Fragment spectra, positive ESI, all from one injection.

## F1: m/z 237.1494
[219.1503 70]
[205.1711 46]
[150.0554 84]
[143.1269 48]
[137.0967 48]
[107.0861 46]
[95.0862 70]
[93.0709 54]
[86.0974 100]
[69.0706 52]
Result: Low-mass fragments fit 137.0967 C9H13O+, 107.0861 C8H11+, 95.0862 C7H11+, 69.0706 C5H9+. Retention 608 s.

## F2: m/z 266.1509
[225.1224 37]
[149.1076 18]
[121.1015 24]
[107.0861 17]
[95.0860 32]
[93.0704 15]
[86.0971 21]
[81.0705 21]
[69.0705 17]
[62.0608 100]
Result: Low-mass fragments fit 149.1076 C9H13N2+, 121.1015 C9H13+, 107.0861 C8H11+, 95.0860 C7H11+, 93.0704 C7H9+, 86.0971 C5H12N+, 81.0705 C6H9+, 69.0705 C5H9+, 62.0608 C2H8NO+. Commonly read as 86.0971 (leucine or isoleucine immonium), though other structures fit. Retention 609 s.

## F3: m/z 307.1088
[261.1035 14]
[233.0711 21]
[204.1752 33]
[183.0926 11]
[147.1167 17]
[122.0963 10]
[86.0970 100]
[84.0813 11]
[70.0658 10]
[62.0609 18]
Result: Neutral losses: CH2O2 to 261.1035. Low-mass fragments fit 147.1167 C11H15+, 122.0963 C8H12N+, 86.0970 C5H12N+, 84.0813 C5H10N+, 70.0658 C4H8N+. Commonly read as 86.0970 (leucine or isoleucine immonium), though other structures fit. Retention 609 s.

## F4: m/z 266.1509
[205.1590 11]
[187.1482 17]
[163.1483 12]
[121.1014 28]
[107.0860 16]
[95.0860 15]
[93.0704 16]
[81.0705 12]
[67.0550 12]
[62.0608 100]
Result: Low-mass fragments fit 163.1483 C12H19+, 121.1014 C9H13+, 107.0860 C8H11+, 95.0860 C7H11+, 93.0704 C7H9+, 81.0705 C6H9+, 67.0550 C5H7+, 62.0608 C2H8NO+. Retention 614 s.

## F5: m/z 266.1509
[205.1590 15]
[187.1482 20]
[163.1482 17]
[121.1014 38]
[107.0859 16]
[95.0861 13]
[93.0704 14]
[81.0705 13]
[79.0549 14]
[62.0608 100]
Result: Tentative formulas, best first: C13H20N3O3+ 0.12. Low-mass fragments fit 163.1482 C12H19+, 121.1014 C9H13+, 107.0859 C8H11+, 95.0861 C7H11+, 93.0704 C7H9+, 81.0705 C6H9+, 79.0549 C6H7+, 62.0608 C2H8NO+. Retention 617 s.

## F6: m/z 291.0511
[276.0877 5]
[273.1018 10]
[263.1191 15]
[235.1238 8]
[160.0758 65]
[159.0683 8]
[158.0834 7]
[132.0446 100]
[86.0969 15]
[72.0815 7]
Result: Low-mass fragments fit 86.0969 C5H12N+, 72.0815 C4H10N+. Retention 618 s.

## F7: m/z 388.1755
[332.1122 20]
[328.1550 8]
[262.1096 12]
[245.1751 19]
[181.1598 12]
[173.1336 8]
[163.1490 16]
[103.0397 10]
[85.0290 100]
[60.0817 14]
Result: Low-mass fragments fit 173.1336 C13H17+, 163.1490 C12H19+, 103.0397 C4H7O3+, 85.0290 C4H5O2+. Commonly read as 85.0290 (the acylcarnitine marker), though other structures fit. Retention 618 s.

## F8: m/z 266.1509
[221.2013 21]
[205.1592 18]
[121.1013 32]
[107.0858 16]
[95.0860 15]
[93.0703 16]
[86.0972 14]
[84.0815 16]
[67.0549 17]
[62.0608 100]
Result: Low-mass fragments fit 121.1013 C9H13+, 107.0858 C8H11+, 95.0860 C7H11+, 93.0703 C7H9+, 86.0972 C5H12N+, 84.0815 C5H10N+, 67.0549 C5H7+, 62.0608 C2H8NO+. Commonly read as 84.0815 (lysine or pipecolate immonium), though other structures fit. Retention 620 s.

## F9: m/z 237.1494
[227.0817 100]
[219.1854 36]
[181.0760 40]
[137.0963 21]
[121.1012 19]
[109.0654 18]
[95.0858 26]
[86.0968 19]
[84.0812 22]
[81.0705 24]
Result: Low-mass fragments fit 137.0963 C9H13O+, 121.1012 C9H13+, 109.0654 C7H9O+, 95.0858 C7H11+, 86.0968 C5H12N+, 84.0812 C5H10N+, 81.0705 C6H9+. Commonly read as 86.0968 (leucine or isoleucine immonium), 84.0812 (lysine or pipecolate immonium), though other structures fit. Retention 622 s.

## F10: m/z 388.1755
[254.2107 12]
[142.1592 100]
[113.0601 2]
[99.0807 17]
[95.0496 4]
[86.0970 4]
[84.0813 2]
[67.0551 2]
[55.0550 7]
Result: Tentative formulas, best first: C21H26NO6+ 0.88. If C21H26NO6+: fragment formulas: 99.0807 C6H11O+, 55.0550 C4H7+. Retention 623 s.

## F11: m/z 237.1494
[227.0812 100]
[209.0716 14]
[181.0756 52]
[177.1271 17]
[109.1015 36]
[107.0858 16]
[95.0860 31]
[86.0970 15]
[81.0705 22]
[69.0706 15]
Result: Low-mass fragments fit 109.1015 C8H13+, 107.0858 C8H11+, 95.0860 C7H11+, 86.0970 C5H12N+, 81.0705 C6H9+, 69.0706 C5H9+. Retention 625 s.

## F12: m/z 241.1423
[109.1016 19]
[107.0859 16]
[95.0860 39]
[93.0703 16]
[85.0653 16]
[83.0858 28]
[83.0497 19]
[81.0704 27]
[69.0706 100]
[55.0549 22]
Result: Neutral losses: C5H8O4 to 109.1016. Low-mass fragments fit 109.1016 C8H13+, 107.0859 C8H11+, 95.0860 C7H11+, 93.0703 C7H9+, 85.0653 C5H9O+, 83.0858 C6H11+, 83.0497 C5H7O+, 81.0704 C6H9+, 69.0706 C5H9+, 55.0549 C4H7+. Retention 625 s.

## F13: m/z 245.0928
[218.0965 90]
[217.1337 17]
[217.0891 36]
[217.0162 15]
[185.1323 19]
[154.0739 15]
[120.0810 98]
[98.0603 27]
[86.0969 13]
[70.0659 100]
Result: Low-mass fragments fit 120.0810 C8H10N+, 98.0603 C5H8NO+, 70.0659 C4H8N+. Commonly read as 120.0810 (phenylalanine immonium), 70.0659 (proline immonium), though other structures fit. Retention 627 s.

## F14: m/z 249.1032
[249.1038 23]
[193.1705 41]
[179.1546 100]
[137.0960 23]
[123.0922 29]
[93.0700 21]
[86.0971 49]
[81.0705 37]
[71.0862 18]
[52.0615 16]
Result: Low-mass fragments fit 123.0922 C7H11N2+, 93.0700 C7H9+, 86.0971 C5H12N+, 81.0705 C6H9+, 71.0862 C5H11+. Commonly read as 86.0971 (leucine or isoleucine immonium), though other structures fit. Retention 628 s.

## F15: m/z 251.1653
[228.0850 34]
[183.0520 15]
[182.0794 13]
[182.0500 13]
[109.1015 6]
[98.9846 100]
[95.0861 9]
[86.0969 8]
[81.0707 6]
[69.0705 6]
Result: Low-mass fragments fit 109.1015 C8H13+, 95.0861 C7H11+, 86.0969 C5H12N+, 81.0707 C6H9+, 69.0705 C5H9+. Retention 628 s.

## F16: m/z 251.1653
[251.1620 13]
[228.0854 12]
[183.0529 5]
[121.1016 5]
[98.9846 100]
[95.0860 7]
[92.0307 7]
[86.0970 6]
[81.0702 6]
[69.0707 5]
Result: Low-mass fragments fit 95.0860 C7H11+, 86.0970 C5H12N+, 81.0702 C6H9+. Retention 630 s.

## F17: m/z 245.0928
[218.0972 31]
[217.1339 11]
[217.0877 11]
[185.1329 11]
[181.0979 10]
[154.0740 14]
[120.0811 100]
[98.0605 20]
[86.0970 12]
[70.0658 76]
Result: Best ion formula, uncertain: C13H13N2O3+. This scan alone may not settle the call. Estimated probability 0.64. Retention 632 s.
Peak assignments: 70.0658 C4H8N+ | 98.0605 C5H8NO+ | 120.0811 C8H10N+ | 154.0740 C7H10N2O2+•

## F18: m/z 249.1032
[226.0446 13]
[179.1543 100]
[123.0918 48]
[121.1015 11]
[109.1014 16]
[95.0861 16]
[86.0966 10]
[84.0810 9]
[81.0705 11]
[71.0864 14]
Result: Low-mass fragments fit 123.0918 C7H11N2+, 121.1015 C9H13+, 109.1014 C8H13+, 95.0861 C7H11+, 86.0966 C5H12N+, 84.0810 C5H10N+, 81.0705 C6H9+, 71.0864 C5H11+. Retention 632 s.

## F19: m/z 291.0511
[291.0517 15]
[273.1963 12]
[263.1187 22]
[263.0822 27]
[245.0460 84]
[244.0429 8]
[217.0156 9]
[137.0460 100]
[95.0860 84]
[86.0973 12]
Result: Neutral losses: CH2O2 to 245.0460. Low-mass fragments fit 137.0460 C5H5N4O+, 86.0973 C5H12N+. Retention 633 s.

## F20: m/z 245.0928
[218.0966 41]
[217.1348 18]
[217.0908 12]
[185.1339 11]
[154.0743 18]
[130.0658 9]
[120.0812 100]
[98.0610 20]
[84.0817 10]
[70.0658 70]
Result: Best ion formula, uncertain: C13H13N2O3+. This scan alone may not settle the call. Estimated probability 0.63. Retention 635 s.
Peak assignments: 70.0658 C4H8N+ | 98.0610 C5H8NO+ | 120.0812 C8H10N+ | 130.0658 C9H8N+ | 154.0743 C7H10N2O2+•

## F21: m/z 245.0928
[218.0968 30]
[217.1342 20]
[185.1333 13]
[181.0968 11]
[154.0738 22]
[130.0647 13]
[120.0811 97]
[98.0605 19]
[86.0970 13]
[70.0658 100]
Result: Best ion formula, uncertain: C13H13N2O3+. This scan alone may not settle the call. Estimated probability 0.65. Retention 638 s.
Peak assignments: 70.0658 C4H8N+ | 98.0605 C5H8NO+ | 120.0811 C8H10N+ | 130.0647 C9H8N+ | 154.0738 C7H10N2O2+•

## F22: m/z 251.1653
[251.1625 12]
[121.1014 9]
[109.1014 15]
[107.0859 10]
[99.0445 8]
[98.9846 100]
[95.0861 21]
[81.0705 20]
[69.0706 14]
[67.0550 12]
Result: Low-mass fragments fit 121.1014 C9H13+, 109.1014 C8H13+, 107.0859 C8H11+, 99.0445 C5H7O2+, 95.0861 C7H11+, 81.0705 C6H9+, 69.0706 C5H9+, 67.0550 C5H7+. Retention 638 s.

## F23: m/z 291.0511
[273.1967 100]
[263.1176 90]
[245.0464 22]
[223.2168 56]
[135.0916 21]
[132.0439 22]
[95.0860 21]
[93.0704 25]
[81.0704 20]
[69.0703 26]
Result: Neutral losses: CH2O2 to 245.0464. Low-mass fragments fit 81.0704 C6H9+, 69.0703 C5H9+. Retention 639 s.

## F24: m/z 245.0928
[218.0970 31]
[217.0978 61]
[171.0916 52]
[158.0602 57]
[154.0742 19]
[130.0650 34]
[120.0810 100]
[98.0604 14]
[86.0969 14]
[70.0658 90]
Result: Best ion formula, uncertain: C13H13N2O3+. This scan alone may not settle the call. Estimated probability 0.70. Retention 641 s.
Peak assignments: 70.0658 C4H8N+ | 98.0604 C5H8NO+ | 120.0810 C8H10N+ | 130.0650 C9H8N+ | 154.0742 C7H10N2O2+• | 158.0602 C10H8NO+ loss of C3H5NO2 | 171.0916 C11H11N2+ loss of C2H2O3 | 217.0978 C12H13N2O2+ loss of CO

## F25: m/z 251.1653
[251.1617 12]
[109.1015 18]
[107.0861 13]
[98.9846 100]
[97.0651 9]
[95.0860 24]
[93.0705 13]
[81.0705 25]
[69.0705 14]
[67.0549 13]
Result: Low-mass fragments fit 109.1015 C8H13+, 107.0861 C8H11+, 97.0651 C6H9O+, 95.0860 C7H11+, 93.0705 C7H9+, 81.0705 C6H9+, 69.0705 C5H9+, 67.0549 C5H7+. Retention 641 s.

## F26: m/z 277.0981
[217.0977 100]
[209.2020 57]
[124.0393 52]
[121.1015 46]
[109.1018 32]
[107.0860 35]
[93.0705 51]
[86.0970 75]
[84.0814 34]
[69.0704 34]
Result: Low-mass fragments fit 124.0393 C6H6NO2+, 121.1015 C9H13+, 109.1018 C8H13+, 107.0860 C8H11+, 93.0705 C7H9+, 86.0970 C5H12N+, 84.0814 C5H10N+, 69.0704 C5H9+. Commonly read as 86.0970 (leucine or isoleucine immonium), 84.0814 (lysine or pipecolate immonium), though other structures fit. Retention 641 s.

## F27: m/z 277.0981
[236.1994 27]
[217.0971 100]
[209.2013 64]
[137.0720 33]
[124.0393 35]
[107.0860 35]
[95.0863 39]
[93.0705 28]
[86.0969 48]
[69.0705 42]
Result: Low-mass fragments fit 124.0393 C6H6NO2+, 107.0860 C8H11+, 95.0863 C7H11+, 93.0705 C7H9+, 86.0969 C5H12N+, 69.0705 C5H9+. Commonly read as 86.0969 (leucine or isoleucine immonium), though other structures fit. Retention 641 s.

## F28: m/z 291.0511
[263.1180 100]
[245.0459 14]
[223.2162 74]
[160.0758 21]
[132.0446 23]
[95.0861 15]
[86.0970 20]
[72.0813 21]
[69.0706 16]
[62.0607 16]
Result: Neutral losses: CH2O2 to 245.0459. Low-mass fragments fit 86.0970 C5H12N+, 72.0813 C4H10N+, 69.0706 C5H9+, 62.0607 C2H8NO+. Commonly read as 86.0970 (leucine or isoleucine immonium), though other structures fit. Retention 642 s.

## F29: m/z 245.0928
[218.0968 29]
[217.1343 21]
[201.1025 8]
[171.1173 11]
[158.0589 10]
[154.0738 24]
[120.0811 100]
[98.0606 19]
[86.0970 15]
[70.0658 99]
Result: Best ion formula, uncertain: C13H13N2O3+. Estimated probability 0.73. Retention 643 s.
Peak assignments: 70.0658 C4H8N+ | 98.0606 C5H8NO+ | 120.0811 C8H10N+ | 154.0738 C7H10N2O2+• | 201.1025 C12H13N2O+ loss of CO2

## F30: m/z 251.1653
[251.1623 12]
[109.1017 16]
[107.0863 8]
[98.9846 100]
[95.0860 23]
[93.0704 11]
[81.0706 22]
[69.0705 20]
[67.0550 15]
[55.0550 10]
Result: Low-mass fragments fit 109.1017 C8H13+, 107.0863 C8H11+, 95.0860 C7H11+, 93.0704 C7H9+, 81.0706 C6H9+, 69.0705 C5H9+, 67.0550 C5H7+, 55.0550 C4H7+. Retention 644 s.

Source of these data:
Source: Caenorhabditis elegans
Instrument: Q Exactive HF
Study design: Comparative metabolomics of C. elegans mutants lacking lysosome-related organelles (glo-1) or carboxylesterases (cest genes) against wild type, to find which modular ascarosides and glucosides depend on them. Worm body (endo) and spent medium (exo) extracts were analysed.
Material: spent medium (exo-metabolome)
Method: MS2 acquisition: prm
Genotype: wild type (N2)
Data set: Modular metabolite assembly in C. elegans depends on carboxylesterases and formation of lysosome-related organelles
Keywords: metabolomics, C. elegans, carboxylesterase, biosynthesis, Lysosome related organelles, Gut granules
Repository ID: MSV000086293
